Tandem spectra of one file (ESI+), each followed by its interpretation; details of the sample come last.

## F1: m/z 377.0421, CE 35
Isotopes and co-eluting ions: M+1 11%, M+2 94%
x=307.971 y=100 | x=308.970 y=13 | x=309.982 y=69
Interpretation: Likely inorganic or metal-containing ion. A better scan would help confirm this. Elutes at 3276 s.

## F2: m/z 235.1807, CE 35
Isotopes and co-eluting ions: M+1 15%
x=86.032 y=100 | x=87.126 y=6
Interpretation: Ion formula probably C14H23N2O+. A better scan would help confirm this. Much of the strong signal is not assigned to this ion. Elutes at 3276 s.

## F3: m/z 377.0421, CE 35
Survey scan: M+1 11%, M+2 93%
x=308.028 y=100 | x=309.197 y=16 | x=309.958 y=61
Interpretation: Likely inorganic or metal-containing ion. A better scan would help confirm this. Elutes at 3265 s.

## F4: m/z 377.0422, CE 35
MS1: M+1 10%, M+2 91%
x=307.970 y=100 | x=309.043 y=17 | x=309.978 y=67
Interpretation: Likely inorganic or metal-containing ion. A better scan would help confirm this. Elutes at 3258 s.

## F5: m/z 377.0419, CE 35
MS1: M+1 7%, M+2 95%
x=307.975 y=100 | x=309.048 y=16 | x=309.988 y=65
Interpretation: Likely inorganic or metal-containing ion. A better scan would help confirm this. Elutes at 3257 s.

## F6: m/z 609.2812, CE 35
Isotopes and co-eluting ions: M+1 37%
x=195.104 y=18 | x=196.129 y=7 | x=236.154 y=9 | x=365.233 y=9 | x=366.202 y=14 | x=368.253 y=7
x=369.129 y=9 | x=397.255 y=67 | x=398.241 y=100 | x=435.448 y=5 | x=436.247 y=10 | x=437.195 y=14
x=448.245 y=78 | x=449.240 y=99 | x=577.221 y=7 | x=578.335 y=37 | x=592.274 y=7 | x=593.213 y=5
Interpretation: Ion formula probably C33H41N2O9+. A better scan would help confirm this. Elutes at 3260 s.
Annotated peaks: 436.247: C27H34NO4+ (loss of C6H7NO5) | 369.129: C16H21N2O8+ | 365.233: C21H33O5+

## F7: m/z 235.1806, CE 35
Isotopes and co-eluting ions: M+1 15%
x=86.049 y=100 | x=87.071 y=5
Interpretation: Ion formula probably C14H23N2O+. Elutes at 3261 s.

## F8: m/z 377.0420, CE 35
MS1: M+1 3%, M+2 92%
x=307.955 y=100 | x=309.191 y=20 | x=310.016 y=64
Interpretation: Likely inorganic or metal-containing ion. A better scan would help confirm this. Elutes at 3274 s.

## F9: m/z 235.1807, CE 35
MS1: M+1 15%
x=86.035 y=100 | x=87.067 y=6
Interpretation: Ion formula probably C14H23N2O+. Much of the strong signal is not assigned to this ion. Elutes at 3274 s.

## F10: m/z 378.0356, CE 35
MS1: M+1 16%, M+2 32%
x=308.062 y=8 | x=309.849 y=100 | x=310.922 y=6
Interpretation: Likely inorganic or metal-containing ion. A better scan would help confirm this. Elutes at 3274 s.

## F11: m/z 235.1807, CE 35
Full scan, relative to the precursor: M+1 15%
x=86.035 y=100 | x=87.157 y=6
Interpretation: Ion formula probably C14H23N2O+. A better scan would help confirm this. Much of the strong signal is not assigned to this ion. Elutes at 3267 s.

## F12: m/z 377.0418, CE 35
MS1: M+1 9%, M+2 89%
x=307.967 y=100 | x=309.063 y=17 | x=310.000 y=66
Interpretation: Likely inorganic or metal-containing ion. A better scan would help confirm this. Elutes at 3262 s.

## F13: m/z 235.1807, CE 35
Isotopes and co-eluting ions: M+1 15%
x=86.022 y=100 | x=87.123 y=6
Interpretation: Ion formula probably C14H23N2O+. Much of the strong signal is not assigned to this ion. Elutes at 3268 s.

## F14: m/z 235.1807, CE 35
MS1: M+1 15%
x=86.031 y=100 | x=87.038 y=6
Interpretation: Ion formula probably C14H23N2O+. Much of the strong signal is not assigned to this ion. Elutes at 3265 s.

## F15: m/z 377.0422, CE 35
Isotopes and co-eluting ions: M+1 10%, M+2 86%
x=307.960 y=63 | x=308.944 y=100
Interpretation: Likely inorganic or metal-containing ion. A better scan would help confirm this. Elutes at 3271 s.

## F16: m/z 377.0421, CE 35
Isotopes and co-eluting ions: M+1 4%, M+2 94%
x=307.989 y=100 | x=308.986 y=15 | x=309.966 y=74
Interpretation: Likely inorganic or metal-containing ion. A better scan would help confirm this. Elutes at 3267 s.

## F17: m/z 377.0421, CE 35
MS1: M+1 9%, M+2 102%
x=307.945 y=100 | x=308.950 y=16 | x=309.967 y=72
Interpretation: Likely inorganic or metal-containing ion. A better scan would help confirm this. Elutes at 3269 s.

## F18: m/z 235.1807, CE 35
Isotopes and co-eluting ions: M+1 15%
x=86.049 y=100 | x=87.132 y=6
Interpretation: Ion formula probably C14H23N2O+. A better scan would help confirm this. Elutes at 3263 s.

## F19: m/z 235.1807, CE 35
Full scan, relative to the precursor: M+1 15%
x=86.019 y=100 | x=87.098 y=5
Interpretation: Ion formula probably C14H23N2O+. Much of the strong signal is not assigned to this ion. Elutes at 3260 s.

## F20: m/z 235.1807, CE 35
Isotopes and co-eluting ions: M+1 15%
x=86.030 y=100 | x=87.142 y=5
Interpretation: Ion formula probably C14H23N2O+. A better scan would help confirm this. Much of the strong signal is not assigned to this ion. Elutes at 3272 s.

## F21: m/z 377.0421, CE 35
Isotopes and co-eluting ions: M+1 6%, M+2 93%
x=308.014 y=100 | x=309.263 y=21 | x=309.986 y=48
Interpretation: Likely inorganic or metal-containing ion. A better scan would help confirm this. Elutes at 3264 s.

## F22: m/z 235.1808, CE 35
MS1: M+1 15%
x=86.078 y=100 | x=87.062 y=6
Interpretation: Ion formula probably C14H23N2O+. A better scan would help confirm this. Much of the strong signal is not assigned to this ion. Elutes at 3270 s.

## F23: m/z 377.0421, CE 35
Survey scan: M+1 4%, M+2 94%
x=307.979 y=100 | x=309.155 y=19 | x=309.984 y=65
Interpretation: Likely inorganic or metal-containing ion. A better scan would help confirm this. Elutes at 3260 s.

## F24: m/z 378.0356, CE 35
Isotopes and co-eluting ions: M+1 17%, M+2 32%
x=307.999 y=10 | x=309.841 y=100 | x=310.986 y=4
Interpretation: Likely inorganic or metal-containing ion. A better scan would help confirm this. Elutes at 3268 s.

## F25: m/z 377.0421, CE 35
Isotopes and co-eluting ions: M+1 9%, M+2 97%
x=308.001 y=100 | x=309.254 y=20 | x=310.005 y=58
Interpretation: Likely inorganic or metal-containing ion. A better scan would help confirm this. Elutes at 3273 s.

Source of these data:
Listed for the study as a whole: Jatropha curcas, blank sample
Acquired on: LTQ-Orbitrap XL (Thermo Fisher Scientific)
Sample: tissue: fruit; dev stage: stage 2; organism: Jatropha curcas; isolate: KDRI2022_SE15_JC0002
Dataset: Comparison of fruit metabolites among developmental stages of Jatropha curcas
